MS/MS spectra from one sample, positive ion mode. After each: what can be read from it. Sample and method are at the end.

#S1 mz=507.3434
dominant: 507.344 [C28H47N2O6+ precursor]
intermediate: 62.982, 165.091 [C10H13O2+], 371.254 [C19H35N2O5+], 440.312, 489.332 [C28H45N2O5+]
minor: 69.070 [C5H9+], 91.888, 95.086 [C7H11+], 372.256
Call: Ion formula probably C28H47N2O6+. Estimated probability 0.65. It comes off at 418 s.

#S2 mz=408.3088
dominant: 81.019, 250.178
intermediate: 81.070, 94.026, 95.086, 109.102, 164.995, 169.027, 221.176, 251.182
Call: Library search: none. No formula scored well. Low-mass fragments fit 109.102 C8H13+, 95.086 C7H11+, 81.070 C6H9+. It comes off at 418 s.

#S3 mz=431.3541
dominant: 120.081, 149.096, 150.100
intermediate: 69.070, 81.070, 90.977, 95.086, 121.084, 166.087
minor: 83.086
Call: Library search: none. No formula scored well. Low-mass fragments fit 166.087 C9H12NO2+, 149.096 C10H13O+, 120.081 C8H10N+, 95.086 C7H11+, 83.086 C6H11+, 81.070 C6H9+, 69.070 C5H9+. Possible markers: 120.081 (phenylalanine immonium). It comes off at 417 s.

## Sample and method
Organism: Homo sapiens
Acquired on: Q Exactive
Study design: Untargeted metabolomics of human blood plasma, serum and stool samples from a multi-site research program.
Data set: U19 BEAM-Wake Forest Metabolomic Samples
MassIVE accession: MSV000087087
